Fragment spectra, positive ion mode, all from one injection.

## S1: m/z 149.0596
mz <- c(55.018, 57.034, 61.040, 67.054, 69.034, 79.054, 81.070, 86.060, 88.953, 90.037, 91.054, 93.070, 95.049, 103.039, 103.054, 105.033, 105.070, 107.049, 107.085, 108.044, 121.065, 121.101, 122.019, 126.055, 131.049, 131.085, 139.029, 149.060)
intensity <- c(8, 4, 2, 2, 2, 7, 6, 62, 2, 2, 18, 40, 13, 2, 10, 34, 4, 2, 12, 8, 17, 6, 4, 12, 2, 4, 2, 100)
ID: Composition C9H9O2+; not identified further. Retention time: 212 s.
Peak formulas, by exact mass: 149.060: C9H9O2+ precursor; 121.065: C8H9O+ loss of CO; 105.070: C8H9+ loss of CO2; 105.033: C7H5O+ loss of C2H4O; 103.054: C8H7+ loss of CH2O2; 95.049: C6H7O+ loss of C3H2O; 93.070: C7H9+ loss of C2O2; 91.054: C7H7+ loss of C2H2O2; 79.054: C6H7+ loss of C3H2O2; 57.034: C3H5O+ loss of C6H4O; 55.018: C3H3O+ loss of C6H6O

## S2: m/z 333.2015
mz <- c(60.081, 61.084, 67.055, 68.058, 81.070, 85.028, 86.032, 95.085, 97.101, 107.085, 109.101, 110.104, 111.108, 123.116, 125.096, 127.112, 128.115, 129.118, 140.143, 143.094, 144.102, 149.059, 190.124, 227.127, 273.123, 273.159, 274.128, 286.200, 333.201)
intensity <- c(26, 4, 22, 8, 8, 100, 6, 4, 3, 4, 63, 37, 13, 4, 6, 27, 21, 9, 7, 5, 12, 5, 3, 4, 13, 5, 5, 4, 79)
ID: Best ion formula, uncertain: C15H29N2O6+. Retention time: 212 s.
Peak formulas, by exact mass: 333.201: C15H29N2O6+ precursor; 149.059: C9H9O2+; 144.102: C7H14NO2+; 140.143: C9H18N+; 127.112: C8H15O+; 125.096: C8H13O+; 109.101: C8H13+; 107.085: C8H11+; 85.028: C4H5O2+; 81.070: C6H9+; 67.055: C5H7+; 60.081: C3H10N+

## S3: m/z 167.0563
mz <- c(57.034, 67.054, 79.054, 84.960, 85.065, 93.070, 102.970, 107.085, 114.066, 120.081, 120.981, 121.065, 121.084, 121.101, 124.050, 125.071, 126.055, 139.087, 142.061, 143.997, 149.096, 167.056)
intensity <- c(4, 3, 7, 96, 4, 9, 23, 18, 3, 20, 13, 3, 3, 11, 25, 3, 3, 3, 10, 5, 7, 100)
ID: Likely formula C6H6N4O2 ([M+H]+, ion C6H7N4O2+). Much of the strong signal is not assigned to this ion. Retention time: 213 s.

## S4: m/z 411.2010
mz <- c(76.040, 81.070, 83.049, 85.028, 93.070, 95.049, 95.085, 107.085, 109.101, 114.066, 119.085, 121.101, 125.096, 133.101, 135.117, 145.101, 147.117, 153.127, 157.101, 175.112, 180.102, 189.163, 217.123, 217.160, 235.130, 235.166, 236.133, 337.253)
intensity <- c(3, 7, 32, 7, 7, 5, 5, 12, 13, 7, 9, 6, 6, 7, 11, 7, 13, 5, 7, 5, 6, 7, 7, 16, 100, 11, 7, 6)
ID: Best ion formula, uncertain: C21H31O8+. Retention time: 215 s.

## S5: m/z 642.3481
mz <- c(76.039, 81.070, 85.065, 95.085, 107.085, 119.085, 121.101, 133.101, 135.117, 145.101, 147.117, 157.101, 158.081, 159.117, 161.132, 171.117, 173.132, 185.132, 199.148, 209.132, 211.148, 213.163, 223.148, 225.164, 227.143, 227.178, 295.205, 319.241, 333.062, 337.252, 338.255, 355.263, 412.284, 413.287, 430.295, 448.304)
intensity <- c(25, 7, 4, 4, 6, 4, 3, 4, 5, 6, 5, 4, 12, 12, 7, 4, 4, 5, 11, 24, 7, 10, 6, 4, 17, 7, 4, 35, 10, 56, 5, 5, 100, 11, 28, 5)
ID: [M+H]+ of C32H51NO12; a weak lead is CC(CCC(=O)NCC(=O)O)C1CCC2C3C(O)CC4CC(OC5OC(C(=O)O)C(O)C(O)C5O)CCC4(C)C3CC(O)C12C or something close to it. Likely class: Steroids and steroid derivatives. Retention time: 215 s.
Candidates for C32H51NO12 [M+H]+, with the chance of each: CC(CCC(=O)NCC(=O)O)C1CCC2C3C(O)CC4CC(OC5OC(C(=O)O)C(O)C(O)C5O)CCC4(C)C3CC(O)C12C: 0.19; CC(CCC(=O)NCC(=O)O)C1CCC2C3CCC4CC(OC5OC(C(=O)O)C(O)C(O)C5O)CC(O)C4(C)C3CC(O)C12C: 0.04; CC(CCC(=O)NCC(=O)O)C1CCC2C3C(O)CC4CC(O)CCC4(C)C3CC(OC3OC(C(=O)O)C(O)C(O)C3O)C12C (in silico): 0.03; not listed: 0.74
Peak formulas, by exact mass: 448.304: C26H42NO5+; 430.295: C26H40NO4+; 412.284: C26H38NO3+; 355.263: C24H35O2+; 337.252: C24H33O+; 319.241: C24H31+; 227.178: C17H23+; 227.143: C16H19O+; 223.148: C17H19+; 213.163: C16H21+; 211.148: C16H19+; 209.132: C16H17+; 199.148: C15H19+; 185.132: C14H17+; 173.132: C13H17+; 171.117: C13H15+; 161.132: C12H17+; 159.117: C12H15+; 158.081: C7H12NO3+; 157.101: C12H13+; 147.117: C11H15+; 145.101: C11H13+; 135.117: C10H15+; 133.101: C10H13+; 119.085: C9H11+; 107.085: C8H11+; 95.085: C7H11+; 81.070: C6H9+; 76.039: C2H6NO2+

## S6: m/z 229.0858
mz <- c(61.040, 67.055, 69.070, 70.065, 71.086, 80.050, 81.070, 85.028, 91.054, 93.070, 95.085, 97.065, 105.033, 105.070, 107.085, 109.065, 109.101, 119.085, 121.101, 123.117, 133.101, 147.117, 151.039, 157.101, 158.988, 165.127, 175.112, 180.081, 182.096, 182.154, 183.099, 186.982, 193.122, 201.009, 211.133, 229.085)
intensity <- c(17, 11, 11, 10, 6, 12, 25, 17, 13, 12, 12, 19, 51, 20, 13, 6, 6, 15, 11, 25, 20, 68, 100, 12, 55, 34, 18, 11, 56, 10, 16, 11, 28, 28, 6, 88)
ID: Likely formula C14H12O3 ([M+H]+, ion C14H13O3+). Retention time: 216 s.

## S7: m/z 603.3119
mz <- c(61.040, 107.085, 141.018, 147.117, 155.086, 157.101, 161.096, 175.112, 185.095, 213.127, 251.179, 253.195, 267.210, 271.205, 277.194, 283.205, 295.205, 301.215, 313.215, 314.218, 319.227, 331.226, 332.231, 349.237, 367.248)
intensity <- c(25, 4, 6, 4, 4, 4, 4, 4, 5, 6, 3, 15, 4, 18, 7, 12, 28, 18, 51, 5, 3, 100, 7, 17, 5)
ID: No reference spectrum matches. Formula candidates: C28H47N2O12+ (94% of fragment height). Low-mass fragments fit 141.018 C6H5O4+. Retention time: 216 s.

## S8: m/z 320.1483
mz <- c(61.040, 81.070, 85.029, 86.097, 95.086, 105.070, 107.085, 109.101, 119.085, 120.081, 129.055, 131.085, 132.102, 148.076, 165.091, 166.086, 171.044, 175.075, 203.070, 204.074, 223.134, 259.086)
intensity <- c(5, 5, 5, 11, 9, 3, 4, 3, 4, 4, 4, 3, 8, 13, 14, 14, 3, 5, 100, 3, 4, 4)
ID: Best ion formula, uncertain: C17H22NO5+. Retention time: 217 s.
Peak formulas, by exact mass: 223.134: C13H19O3+ loss of C4H3NO2; 203.070: C12H11O3+; 175.075: C11H11O2+; 166.086: C9H12NO2+; 165.091: C10H13O2+; 148.076: C9H10NO+; 132.102: C6H14NO2+; 95.086: C7H11+; 86.097: C5H12N+; 85.029: C4H5O2+; 81.070: C6H9+

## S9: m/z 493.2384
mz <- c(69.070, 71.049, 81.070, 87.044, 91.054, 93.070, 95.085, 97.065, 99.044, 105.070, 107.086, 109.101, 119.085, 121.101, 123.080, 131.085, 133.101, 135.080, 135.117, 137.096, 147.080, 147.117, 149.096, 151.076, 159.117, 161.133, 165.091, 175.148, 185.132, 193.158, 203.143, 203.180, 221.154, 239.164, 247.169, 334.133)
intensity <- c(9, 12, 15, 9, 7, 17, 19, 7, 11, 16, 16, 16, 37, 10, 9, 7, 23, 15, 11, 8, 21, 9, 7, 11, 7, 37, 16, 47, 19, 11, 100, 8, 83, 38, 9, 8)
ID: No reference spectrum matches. Formula candidates: C21H37N2O11+ (100% of fragment height). Under C21H37N2O11+: fragment formulas: 247.169 C16H23O2+, 239.164 C14H23O3+, 221.154 C14H21O2+, 203.180 C15H23+, 203.143 C14H19O+, 193.158 C13H21O+, 185.132 C14H17+, 175.148 C13H19+, 165.091 C10H13O2+, 161.133 C12H17+, 159.117 C12H15+, 151.076 C9H11O2+, 149.096 C10H13O+, 147.117 C11H15+, 147.080 C10H11O+, 137.096 C9H13O+, 135.117 C10H15+, 135.080 C9H11O+, 133.101 C10H13+, 131.085 C10H11+, 123.080 C8H11O+, 121.101 C9H13+, 119.085 C9H11+, 109.101 C8H13+, 107.086 C8H11+, 105.070 C8H9+, 99.044 C5H7O2+, 97.065 C6H9O+, 95.085 C7H11+, 93.070 C7H9+, 91.054 C7H7+, 87.044 C4H7O2+, 81.070 C6H9+, 71.049 C4H7O+, 69.070 C5H9+. Retention time: 217 s.

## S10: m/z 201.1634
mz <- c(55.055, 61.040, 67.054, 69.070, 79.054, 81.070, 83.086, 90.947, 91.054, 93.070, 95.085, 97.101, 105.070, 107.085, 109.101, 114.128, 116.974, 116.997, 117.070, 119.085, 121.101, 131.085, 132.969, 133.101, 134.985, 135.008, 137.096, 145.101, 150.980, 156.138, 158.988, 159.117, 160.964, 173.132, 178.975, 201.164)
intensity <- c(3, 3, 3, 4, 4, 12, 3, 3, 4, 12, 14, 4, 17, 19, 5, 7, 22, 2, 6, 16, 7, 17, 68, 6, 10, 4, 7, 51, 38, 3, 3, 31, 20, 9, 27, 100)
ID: Composition C15H21+; not identified further. Retention time: 218 s.
Peak formulas, by exact mass: 201.164: C15H21+ precursor; 173.132: C13H17+ loss of C2H4; 159.117: C12H15+ loss of C3H6; 145.101: C11H13+ loss of C4H8; 133.101: C10H13+ loss of C5H8; 131.085: C10H11+ loss of C5H10; 121.101: C9H13+ loss of C6H8; 119.085: C9H11+ loss of C6H10; 117.070: C9H9+ loss of C6H12; 109.101: C8H13+ loss of C7H8; 107.085: C8H11+ loss of C7H10; 105.070: C8H9+ loss of C7H12; 97.101: C7H13+; 95.085: C7H11+; 93.070: C7H9+; 91.054: C7H7+; 83.086: C6H11+; 81.070: C6H9+; 79.054: C6H7+; 69.070: C5H9+; 67.054: C5H7+; 55.055: C4H7+

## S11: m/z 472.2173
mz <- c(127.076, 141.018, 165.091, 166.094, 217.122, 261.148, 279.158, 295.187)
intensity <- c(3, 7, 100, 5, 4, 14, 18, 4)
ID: [M+NH4]+ of C22H30O10; probably alpha-CEHC glucuronide, Cc1c(C)c2c(c(C)c1OC1OC(C(=O)O)C(O)C(O)C1O)CCC(C)(CCC(=O)O)O2 or a near isomer. Likely class: Organooxygen compounds. Retention time: 219 s.
Candidates for C22H30O10 [M+NH4]+, with the chance of each: alpha-CEHC glucuronide, Cc1c(C)c2c(c(C)c1OC1OC(C(=O)O)C(O)C(O)C1O)CCC(C)(CCC(=O)O)O2: 0.36; not listed: 0.64
Peak formulas, by exact mass: 279.158: C16H23O4+; 261.148: C16H21O3+; 165.091: C10H13O2+; 141.018: C6H5O4+

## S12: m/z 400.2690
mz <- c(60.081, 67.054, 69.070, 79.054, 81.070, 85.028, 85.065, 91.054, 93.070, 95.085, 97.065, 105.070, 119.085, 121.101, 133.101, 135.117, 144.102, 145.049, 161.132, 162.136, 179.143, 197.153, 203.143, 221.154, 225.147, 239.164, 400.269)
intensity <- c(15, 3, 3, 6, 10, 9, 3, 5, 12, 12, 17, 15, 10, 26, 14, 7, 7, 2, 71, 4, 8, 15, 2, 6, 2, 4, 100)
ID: Tentatively the lipid CAR 14:2;O2 (C21H37NO6, [M+H]+). Retention time: 219 s.
Peak formulas, by exact mass: 400.269: C21H38NO6+ precursor; 239.164: C14H23O3+; 221.154: C14H21O2+; 197.153: C12H21O2+; 179.143: C12H19O+; 161.132: C12H17+; 144.102: C7H14NO2+; 135.117: C10H15+; 133.101: C10H13+; 121.101: C9H13+; 119.085: C9H11+; 105.070: C8H9+; 97.065: C6H9O+; 95.085: C7H11+; 93.070: C7H9+; 91.054: C7H7+; 85.028: C4H5O2+; 81.070: C6H9+; 79.054: C6H7+; 69.070: C5H9+; 67.054: C5H7+; 60.081: C3H10N+

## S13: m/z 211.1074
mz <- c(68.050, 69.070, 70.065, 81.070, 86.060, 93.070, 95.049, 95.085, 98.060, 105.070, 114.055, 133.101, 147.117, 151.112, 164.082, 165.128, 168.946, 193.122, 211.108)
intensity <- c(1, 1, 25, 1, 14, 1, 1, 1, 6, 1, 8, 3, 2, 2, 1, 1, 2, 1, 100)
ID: [M+H]+ of C10H14N2O3; a weak lead is Cyclic-Pro-hyp, O=C1C2CC(O)CN2C(=O)C2CCCN12 or something close to it. Likely class: Carboxylic acids and derivatives. Retention time: 220 s.
Candidates for C10H14N2O3 [M+H]+, with the chance of each: Cyclic-Pro-hyp, O=C1C2CC(O)CN2C(=O)C2CCCN12: 0.59; not listed: 0.41
Peak formulas, by exact mass: 211.108: C10H15N2O3+ precursor; 114.055: C5H8NO2+ loss of C5H7NO; 105.070: C8H9+; 98.060: C5H8NO+; 93.070: C7H9+; 86.060: C4H8NO+; 70.065: C4H8N+

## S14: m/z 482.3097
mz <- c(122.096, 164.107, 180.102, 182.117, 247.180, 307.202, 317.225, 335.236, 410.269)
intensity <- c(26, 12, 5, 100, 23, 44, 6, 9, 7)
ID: Best ion formula, uncertain: C26H44NO7+. A better scan would help confirm this. Retention time: 220 s.
Peak formulas, by exact mass: 410.269: C26H36NO3+ loss of H8O4; 335.236: C24H31O+; 182.117: C10H16NO2+; 180.102: C10H14NO2+; 164.107: C10H14NO+; 122.096: C8H12N+

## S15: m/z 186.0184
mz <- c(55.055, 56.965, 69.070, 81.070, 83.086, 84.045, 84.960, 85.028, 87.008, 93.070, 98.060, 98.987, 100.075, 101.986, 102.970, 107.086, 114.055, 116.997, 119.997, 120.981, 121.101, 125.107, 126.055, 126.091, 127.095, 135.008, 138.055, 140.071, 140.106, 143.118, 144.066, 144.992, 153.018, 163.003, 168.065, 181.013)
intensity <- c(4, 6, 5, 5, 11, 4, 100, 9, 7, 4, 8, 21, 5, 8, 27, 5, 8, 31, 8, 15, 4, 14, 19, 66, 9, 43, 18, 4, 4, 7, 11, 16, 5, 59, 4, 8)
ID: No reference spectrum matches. Formula: undetermined. Retention time: 221 s.

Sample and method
Sample origin: Homo sapiens
Mass spectrometer: Q Exactive
Material: urine
Method: C18 RP-UHPLC, positive mode, Q Exactive
Study: IIN - Seed Urine Data
Tags: Urine, Diabetes, Human
MassIVE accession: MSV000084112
